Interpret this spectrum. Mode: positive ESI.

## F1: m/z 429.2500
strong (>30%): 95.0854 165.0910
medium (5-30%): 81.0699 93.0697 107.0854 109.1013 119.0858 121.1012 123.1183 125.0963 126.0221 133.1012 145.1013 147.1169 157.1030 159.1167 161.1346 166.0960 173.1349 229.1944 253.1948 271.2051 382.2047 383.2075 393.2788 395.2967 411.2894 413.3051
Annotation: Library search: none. Tentative formulas, best first: C23H33N4O4+ (score 0.12, explains 82%). Mass differences fit C2H6O to 383.2075. By mass alone: 159.1167 C12H15+, 147.1169 C11H15+, 145.1013 C11H13+, 133.1012 C10H13+, 121.1012 C9H13+, 119.0858 C9H11+, 109.1013 C8H13+, 107.0854 C8H11+, 95.0854 C7H11+, 93.0697 C7H9+, 81.0699 C6H9+. Retention 3.7 min.

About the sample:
Sample origin: Mus musculus
Instrument: Q Exactive
Genotype: Ldlr knockout
Treatment: air (control)
Medium: high-fat diet
Material: feces
Time: age 13 weeks
Method: RPLC positive mode Q Exactive
Health: healthy
Project: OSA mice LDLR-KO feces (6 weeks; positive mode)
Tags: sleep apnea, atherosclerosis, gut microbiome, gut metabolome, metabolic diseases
